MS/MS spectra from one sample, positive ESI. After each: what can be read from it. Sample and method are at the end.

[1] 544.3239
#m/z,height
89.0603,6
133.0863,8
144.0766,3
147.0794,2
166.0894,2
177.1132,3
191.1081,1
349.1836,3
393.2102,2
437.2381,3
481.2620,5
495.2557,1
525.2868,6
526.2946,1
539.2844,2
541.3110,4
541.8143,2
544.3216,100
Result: Small ions: 144.0766 C5H10N3O2+, 133.0863 C6H13O3+, 89.0603 C4H9O2+. Often a marker: 133.0863 (polyethylene glycol unit), 89.0603 (polyethylene glycol unit); isomers are possible. tR 6.2 min.

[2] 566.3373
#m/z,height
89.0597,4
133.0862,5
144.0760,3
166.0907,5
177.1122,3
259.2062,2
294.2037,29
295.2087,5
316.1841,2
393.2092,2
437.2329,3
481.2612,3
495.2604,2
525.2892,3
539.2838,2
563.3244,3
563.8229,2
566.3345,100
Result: Small ions: 144.0760 C5H10N3O2+, 133.0862 C6H13O3+, 89.0597 C4H9O2+. Often a marker: 133.0862 (polyethylene glycol unit); isomers are possible. tR 6.2 min.

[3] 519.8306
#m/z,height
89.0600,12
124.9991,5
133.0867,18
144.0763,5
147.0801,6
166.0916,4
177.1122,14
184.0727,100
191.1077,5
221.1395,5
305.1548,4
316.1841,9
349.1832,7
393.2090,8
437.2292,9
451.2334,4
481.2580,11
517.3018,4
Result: Small ions: 144.0763 C5H10N3O2+, 89.0600 C4H9O2+. tR 6.2 min.

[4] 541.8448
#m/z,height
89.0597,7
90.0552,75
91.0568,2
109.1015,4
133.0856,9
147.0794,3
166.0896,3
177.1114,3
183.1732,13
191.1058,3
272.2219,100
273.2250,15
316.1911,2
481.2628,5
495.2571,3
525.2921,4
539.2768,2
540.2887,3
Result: Small ions: 90.0552 C3H8NO2+, 89.0597 C4H9O2+. tR 6.2 min.

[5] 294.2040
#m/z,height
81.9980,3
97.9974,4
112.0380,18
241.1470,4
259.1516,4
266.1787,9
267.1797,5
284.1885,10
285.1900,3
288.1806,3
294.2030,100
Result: The ion is C15H29NNaO3+. tR 6.3 min.

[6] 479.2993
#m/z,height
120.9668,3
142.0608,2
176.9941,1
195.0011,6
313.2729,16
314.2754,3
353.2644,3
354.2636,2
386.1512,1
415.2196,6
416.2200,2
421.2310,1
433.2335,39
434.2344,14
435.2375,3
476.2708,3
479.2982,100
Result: Ion formula probably C25H44NaO7+. This ion alone may not settle the call. tR 6.4 min.

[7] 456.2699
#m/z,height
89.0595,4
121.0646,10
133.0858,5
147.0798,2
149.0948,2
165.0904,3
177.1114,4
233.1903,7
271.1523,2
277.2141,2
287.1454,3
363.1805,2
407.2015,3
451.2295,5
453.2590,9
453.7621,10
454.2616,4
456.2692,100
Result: Small ions: 133.0858 C6H13O3+, 121.0646 C8H9O+, 89.0595 C4H9O2+. Often a marker: 133.0858 (polyethylene glycol unit), 89.0595 (polyethylene glycol unit); isomers are possible. tR 6.6 min.

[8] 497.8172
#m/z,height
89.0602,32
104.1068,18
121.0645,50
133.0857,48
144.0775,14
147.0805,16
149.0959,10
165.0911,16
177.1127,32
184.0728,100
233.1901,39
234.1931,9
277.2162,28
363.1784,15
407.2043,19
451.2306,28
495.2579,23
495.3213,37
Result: Small ions: 149.0959 C10H13O+, 133.0857 C6H13O3+, 104.1068 C5H14NO+, 89.0602 C4H9O2+. Often a marker: 133.0857 (polyethylene glycol unit), 104.1068 (choline), 89.0602 (polyethylene glycol unit); isomers are possible. tR 6.6 min.

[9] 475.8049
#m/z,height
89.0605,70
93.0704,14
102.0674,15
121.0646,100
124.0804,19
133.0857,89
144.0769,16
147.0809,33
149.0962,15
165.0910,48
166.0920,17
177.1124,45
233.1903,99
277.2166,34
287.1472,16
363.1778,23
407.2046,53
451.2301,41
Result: Small ions: 149.0962 C10H13O+, 133.0857 C6H13O3+, 121.0646 C8H9O+, 93.0704 C7H9+. Often a marker: 133.0857 (polyethylene glycol unit); isomers are possible. tR 6.6 min.

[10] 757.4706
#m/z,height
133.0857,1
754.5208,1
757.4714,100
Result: The ion is C38H70NaO13+. This ion alone may not settle the call. tR 6.6 min.

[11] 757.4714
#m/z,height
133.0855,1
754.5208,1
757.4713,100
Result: The ion is C38H70NaO13+. This ion alone may not settle the call. tR 6.6 min.

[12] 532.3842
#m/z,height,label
89.0600,43,
121.0646,52,C8H9O+
133.0858,77,
134.0886,7,
147.0800,26,C10H11O+
149.0959,9,C10H13O+
165.0908,59,C10H13O2+
177.1119,31,
209.1172,23,C12H17O3+
233.1898,97,C16H25O+ (*CCOc1ccc(C(C)(C)CC(C)(C)C)cc1)
234.1931,16,
277.2160,100,C18H29O2+ (*CCOCCOc1ccc(C(C)(C)CC(C)(C)C)cc1)
278.2193,20,
321.2414,12,
403.2325,37,C20H35O8+ (*c1ccc(OCCOCCOCCOCCOCCOCCOCCO)cc1)
404.2353,9,
515.3568,23,C28H51O8+ (loss of NH3)
516.3610,8,
Result: Likely CC(C)(C)CC(C)(C)c1ccc(OCCOCCOCCOCCOCCOCCOCCO)cc1 (C28H50O8, [M+NH4]+). Estimated probability 0.76. tR 6.7 min.
Candidates for C28H50O8 [M+NH4]+, with the chance of each: 76% CC(C)(C)CC(C)(C)c1ccc(OCCOCCOCCOCCOCCOCCOCCO)cc1; 24% other

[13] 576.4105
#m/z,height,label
89.0600,36,C4H9O2+
121.0644,29,C8H9O+
133.0857,76,C6H13O3+
147.0799,19,C10H11O+
149.0960,7,C10H13O+
165.0906,44,C10H13O2+
177.1119,31,C8H17O4+
209.1169,16,C12H17O3+
221.1373,7,C10H21O5+
233.1897,77,C16H25O+
234.1932,14,
277.2162,100,C18H29O2+
278.2195,19,
321.2418,12,
447.2581,22,C22H39O9+ (loss of C8H19N)
559.3835,27,C30H55O9+ (loss of NH3)
560.3867,11,
576.4097,11,C30H58NO9+ (precursor)
Result: Tentatively Anapoe-X-114, CC(C)(C)CC(C)(C)c1ccc(OCCOCCOCCOCCOCCOCCOCCOCCO)cc1 (C30H54O9, [M+NH4]+). Estimated probability 0.59. tR 6.7 min.
Candidates for C30H54O9 [M+NH4]+, with the chance of each: 59% Anapoe-X-114, CC(C)(C)CC(C)(C)c1ccc(OCCOCCOCCOCCOCCOCCOCCOCCO)cc1; 41% other

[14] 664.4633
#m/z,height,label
89.0603,45,C4H9O2+
121.0650,24,C8H9O+
133.0859,93,C6H13O3+
147.0801,14,C10H11O+
165.0908,32,C10H13O2+
177.1116,41,C8H17O4+
209.1166,12,C12H17O3+
221.1386,10,C10H21O5+
233.1896,73,C16H25O+
234.1936,12,
259.2048,9,C18H27O+
277.2157,100,C18H29O2+
278.2201,21,
321.2417,16,C20H33O3+
535.3113,9,C26H47O11+ (loss of C8H19N)
647.4366,35,C34H63O11+ (loss of NH3)
648.4384,12,
664.4612,38,C34H66NO11+ (precursor)
Result: [M+NH4]+ of C34H62O11; a weak lead is Oxtoxynol-10, CC(C)(C)CC(C)(C)c1ccc(OCCOCCOCCOCCOCCOCCOCCOCCOCCOCCO)cc1 or something close to it. Estimated probability 0.52. tR 6.7 min.
Candidates for C34H62O11 [M+NH4]+, with the chance of each: 42% Oxtoxynol-10, CC(C)(C)CC(C)(C)c1ccc(OCCOCCOCCOCCOCCOCCOCCOCCOCCOCCO)cc1; 10% CCCCCCCCc1ccc(OCCOCCOCCOCCOCCOCCOCCOCCOCCOCCO)cc1; 4% CCCCCC(C)(C)c1ccc(OCCOCCOCCOCCOCCOCCOCCOCCOCCOCCO)cc1; 44% other

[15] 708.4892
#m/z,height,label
89.0601,55,C4H9O2+
121.0651,19,C8H9O+
131.0710,18,C6H11O3+
133.0857,100,C6H13O3+
147.0802,16,C10H11O+
149.0954,13,C10H13O+
165.0904,28,C10H13O2+
177.1122,52,C8H17O4+
191.1063,10,C12H15O2+
209.1173,13,C12H17O3+
221.1362,12,
233.1893,68,C16H25O+
234.1945,17,
277.2158,95,C18H29O2+
278.2203,23,
321.2443,13,C23H31N+•
691.4590,27,C36H67O12+ (loss of NH3)
708.4861,37,C36H70NO12+ (precursor)
Result: Tentatively Octoxynol-11, CC(C)(C)CC(C)(C)c1ccc(OCCOCCOCCOCCOCCOCCOCCOCCOCCOCCOCCO)cc1 (C36H66O12, [M+NH4]+). Estimated probability 0.56. tR 6.7 min.
Candidates for C36H66O12 [M+NH4]+, with the chance of each: 56% Octoxynol-11, CC(C)(C)CC(C)(C)c1ccc(OCCOCCOCCOCCOCCOCCOCCOCCOCCOCCOCCO)cc1; 8% CCCCCCCCc1ccc(OCCOCCOCCOCCOCCOCCOCCOCCOCCOCCOCCO)cc1; 36% other

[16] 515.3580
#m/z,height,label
89.0602,70,
121.0648,83,C8H9O+
122.0683,10,
133.0858,66,
135.0800,16,C9H11O+
147.0808,27,C10H11O+
149.0968,16,C10H13O+
159.1142,7,
163.0727,10,
163.1138,11,
165.0915,53,C10H13O2+
177.1107,19,
209.1180,22,C12H17O3+
233.1896,100,C16H25O+
234.1930,29,
277.2149,76,C18H29O2+
278.2205,7,
403.2279,9,
Result: Tentatively CC(C)(C)CC(C)(C)c1ccc(OCCOCCOCCOCCOCCOCCOCCO)cc1 (C28H50O8, [M+H]+). Estimated probability 0.64. tR 6.7 min.
Candidates for C28H50O8 [M+H]+, with the chance of each: 64% CC(C)(C)CC(C)(C)c1ccc(OCCOCCOCCOCCOCCOCCOCCO)cc1; 3% CCCCCCCCc1ccc(OCCOCCOCCOCCOCCOCCOCCO)cc1; 33% other

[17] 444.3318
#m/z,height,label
89.0620,40,
119.0848,12,C9H11+
121.0637,100,C8H9O+
133.0851,23,
147.0799,20,C10H11O+
149.0919,22,
163.1113,15,C11H15O+
165.0918,72,C10H13O2+
166.0934,15,
177.1255,16,
209.1158,24,
233.1894,41,C16H25O+ (*CCOc1ccc(C(C)(C)CC(C)(C)C)cc1)
271.1619,15,
277.2137,21,
315.1803,66,C16H27O6+ (*c1ccc(OCCOCCOCCOCCOCCO)cc1)
316.1879,14,
337.1620,37,
Result: Likely CC(C)(C)CC(C)(C)c1ccc(OCCOCCOCCOCCOCCO)cc1 (C24H42O6, [M+NH4]+). This scan alone may not settle the call. Estimated probability 0.72. tR 6.8 min.
Candidates for C24H42O6 [M+NH4]+, with the chance of each: 72% CC(C)(C)CC(C)(C)c1ccc(OCCOCCOCCOCCOCCO)cc1; 28% other

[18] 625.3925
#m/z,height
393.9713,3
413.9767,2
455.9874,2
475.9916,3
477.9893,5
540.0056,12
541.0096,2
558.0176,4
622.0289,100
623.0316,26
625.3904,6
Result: The ion is C32H58NaO10+. This ion alone may not settle the call. Much of the strong signal is not assigned to this ion. tR 6.8 min.

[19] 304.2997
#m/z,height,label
80.0498,19,C5H6N+
81.0515,1,
304.2996,100,C21H38N+ (precursor)
Result: [M]+ of C21H38N: Cetylpyridinium, CCCCCCCCCCCCCCCC[n+]1ccccc1, or an isomer much like it. Estimated probability 0.91. tR 6.9 min.
Candidates for C21H38N [M]+, with the chance of each: 91% Cetylpyridinium, CCCCCCCCCCCCCCCC[n+]1ccccc1; 9% other

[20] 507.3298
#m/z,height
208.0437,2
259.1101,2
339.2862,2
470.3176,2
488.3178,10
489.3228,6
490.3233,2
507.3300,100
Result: Ion formula probably C29H47O7+. This scan alone may not settle the call. tR 7.0 min.

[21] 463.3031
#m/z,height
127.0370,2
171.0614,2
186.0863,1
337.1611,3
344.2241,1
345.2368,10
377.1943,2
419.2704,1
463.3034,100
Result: Ion formula probably C25H44NaO6+. This scan alone may not settle the call. tR 7.1 min.

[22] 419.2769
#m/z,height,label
137.0599,21,C8H9O2+
138.0611,7,
293.1293,4,
339.2155,7,
419.2766,100,C23H40NaO5+ (precursor)
Result: Ion formula probably C23H40NaO5+. Estimated probability 0.74. tR 7.1 min.

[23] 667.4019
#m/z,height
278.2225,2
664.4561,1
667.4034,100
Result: [M+Na]+ of C34H60O11; a weak lead is CCCCCCCCc1ccc(OCCOCCOCCOCCOCCOCCOCCOCCOCCOC(C)=O)cc1 or something close to it. This ion alone may not settle the call. Estimated probability 0.51. tR 7.1 min.

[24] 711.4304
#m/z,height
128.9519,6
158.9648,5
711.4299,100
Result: Ion formula probably C36H64NaO12+. This ion alone may not settle the call. tR 7.2 min.

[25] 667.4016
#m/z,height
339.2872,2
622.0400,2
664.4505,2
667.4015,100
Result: The ion is C34H60NaO11+. This ion alone may not settle the call. tR 7.2 min.

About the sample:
Organism or sample type: Homo sapiens
Instrument: maXis
Preparation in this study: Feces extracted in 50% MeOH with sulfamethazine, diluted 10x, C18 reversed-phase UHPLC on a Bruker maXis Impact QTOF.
Sample: material: feces; clinical group: HIV infection with opioid and methamphetamine addiction; treatment: with buffer; method: C18 RP-UHPLC, Bruker maXis Impact; extract: 50% methanol
Project: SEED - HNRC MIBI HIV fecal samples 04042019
Tags: CMI, SEED, HIV, fecal, Human
Repository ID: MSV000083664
